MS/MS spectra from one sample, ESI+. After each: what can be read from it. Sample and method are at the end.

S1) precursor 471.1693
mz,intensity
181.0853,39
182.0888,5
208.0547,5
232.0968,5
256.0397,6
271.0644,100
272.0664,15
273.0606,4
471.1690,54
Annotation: Best ion formula, uncertain: C23H27N4O5S+. Estimated probability 0.69. RT = 6.4 min.
Peak formulas, by exact mass: m/z 181.0853 C10H13O3+; m/z 232.0968 C13H14NO3+; m/z 273.0606 C12H9N4O4+ (C11H18OS lost); m/z 471.1690 C23H27N4O5S+ (precursor)

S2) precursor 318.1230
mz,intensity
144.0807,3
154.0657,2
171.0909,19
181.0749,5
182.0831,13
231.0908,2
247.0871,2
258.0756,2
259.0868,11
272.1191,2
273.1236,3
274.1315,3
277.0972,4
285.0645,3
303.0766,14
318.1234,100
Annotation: Probably not a sample metabolite as such: calcium adduct ion, CaC15H22N2O3+. Estimated probability 0.55. RT = 5.9 min

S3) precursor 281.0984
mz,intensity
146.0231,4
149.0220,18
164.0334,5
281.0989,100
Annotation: Best ion formula, uncertain: C12H18NaO6+. This scan alone may not settle the call. Estimated probability 0.67. RT = 6.6 min.
Peak formulas, by exact mass: m/z 149.0220 C8H5O3+ (C4H13NaO3 lost); m/z 281.0989 C12H18NaO6+ (precursor)
Ranked candidates for C12H18O6 [M+Na]+: CC(=O)C1(C)CC2(O)OC(C)(C(C)=O)OC2(C)O1 0.10; 4,8,12-trimethyl-1,5,9-trioxacyclododecane-2,6,10-trione, CC1CC(=O)OC(C)CC(=O)OC(C)CC(=O)O1 0.05; not listed 0.85

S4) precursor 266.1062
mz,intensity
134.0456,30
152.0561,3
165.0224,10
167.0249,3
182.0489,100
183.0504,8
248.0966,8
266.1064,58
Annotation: [M+H]+ of C11H15N5OS, probably CSc1nc(NCC=C(C)CO)c2[nH]cnc2n1. Estimated probability 0.73. RT = 5.0 min.
Peak formulas, by exact mass: m/z 134.0456 C5H4N5+ (C6H12OS lost); m/z 165.0224 C6H5N4S+ (piece *c1nc(SC)nc2nc[nH]c12); m/z 182.0489 C6H8N5S+ (piece *Nc1nc(SC)nc2nc[nH]c12); m/z 248.0966 C11H14N5S+ (H2O lost); m/z 266.1064 C11H16N5OS+ (precursor)
Ranked candidates for C11H15N5OS [M+H]+: CSc1nc(NCC=C(C)CO)c2[nH]cnc2n1 0.73; not listed 0.27

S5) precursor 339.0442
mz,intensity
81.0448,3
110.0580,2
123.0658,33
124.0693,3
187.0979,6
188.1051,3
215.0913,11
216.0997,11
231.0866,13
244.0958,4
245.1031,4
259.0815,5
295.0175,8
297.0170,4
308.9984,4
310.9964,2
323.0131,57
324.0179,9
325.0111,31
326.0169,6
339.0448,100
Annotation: [M+H]+ of C13H15BrN4O2, probably Brodimoprim, COc1cc(Cc2cnc(N)nc2N)cc(OC)c1Br. Class: Phenol ethers. Estimated probability 0.78. RT = 5.3 min.
Peak formulas, by exact mass: m/z 81.0448 C4H5N2+; m/z 123.0658 C5H7N4+ (piece *Cc1cnc(N)nc1N); m/z 187.0979 C10H11N4+ (C3H5BrO2 lost); m/z 215.0913 C11H11N4O+ (C2H5BrO lost); m/z 231.0866 C11H11N4O2+ (C2H5Br lost); m/z 245.1031 C12H13N4O2+ (CH3Br lost); m/z 295.0175 C11H12BrN4O+ (C2H4O lost); m/z 308.9984 C11H10BrN4O2+ (C2H6 lost); m/z 323.0131 C12H12BrN4O2+ (CH4 lost); m/z 339.0448 C13H16BrN4O2+ (precursor)
Ranked candidates for C13H15BrN4O2 [M+H]+: Brodimoprim, COc1cc(Cc2cnc(N)nc2N)cc(OC)c1Br 0.78; COc1cc(Cc2cnc(N)nc2N)cc(Br)c1OC 0.12; not listed 0.10

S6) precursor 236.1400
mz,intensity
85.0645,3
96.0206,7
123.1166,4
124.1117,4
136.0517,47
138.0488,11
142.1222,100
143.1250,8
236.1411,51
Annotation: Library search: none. Formula candidates: C12H18N3O2+ 0.13. RT = 6.4 min

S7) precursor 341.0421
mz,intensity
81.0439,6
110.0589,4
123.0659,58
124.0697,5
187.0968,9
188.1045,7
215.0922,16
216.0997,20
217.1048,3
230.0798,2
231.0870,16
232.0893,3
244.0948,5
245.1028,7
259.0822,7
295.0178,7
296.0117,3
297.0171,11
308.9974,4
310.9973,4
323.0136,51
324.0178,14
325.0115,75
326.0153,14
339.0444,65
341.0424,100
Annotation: Best ion formula, uncertain: C13H16BrN4O2+. The selected precursor is its M+2 isotope peak. Estimated probability 0.70. RT = 5.3 min

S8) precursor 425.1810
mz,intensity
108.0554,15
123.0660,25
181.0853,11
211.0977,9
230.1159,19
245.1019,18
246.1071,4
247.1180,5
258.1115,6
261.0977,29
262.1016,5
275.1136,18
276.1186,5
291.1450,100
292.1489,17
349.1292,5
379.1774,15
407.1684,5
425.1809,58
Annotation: Best ion formula, uncertain: C22H25N4O5+. Estimated probability 0.55. RT = 5.9 min.
Peak formulas, by exact mass: m/z 108.0554 C5H6N3+; m/z 181.0853 C10H13O3+; m/z 211.0977 C12H11N4+; m/z 230.1159 C14H16NO2+ (C8H9N3O3 lost); m/z 245.1019 C12H13N4O2+ (C10H12O3 lost); m/z 247.1180 C12H15N4O2+ (C10H10O3 lost); m/z 258.1115 C15H16NO3+ (C7H9N3O2 lost); m/z 261.0977 C12H13N4O3+ (C10H12O2 lost); m/z 275.1136 C13H15N4O3+ (C9H10O2 lost); m/z 291.1450 C14H19N4O3+ (C8H6O2 lost); m/z 349.1292 C19H17N4O3+ (C3H8O2 lost); m/z 379.1774 C21H23N4O3+ (CH2O2 lost); m/z 407.1684 C22H23N4O4+ (H2O lost); m/z 425.1809 C22H25N4O5+ (precursor)
Ranked candidates for C22H24N4O5 [M+H]+: COc1cc(Cc2cnc(NC(=O)COc3ccccc3)nc2N)cc(OC)c1OC 0.08; COc1ccc(C(=O)COc2c(OC)cc(Cc3cnc(N)nc3N)cc2OC)cc1 0.04; not listed 0.88

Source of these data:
Organism or sample type: Burkholderia cenocepacia
Mass spectrometer: impact II
Extract: ethyl acetate
Method: positive mode, impact II
Strain: J2315
Genotype: wild type
Medium: M9 minimal medium
Data set: 04142022 B.cenocepacia pigment specific metabolism
Repository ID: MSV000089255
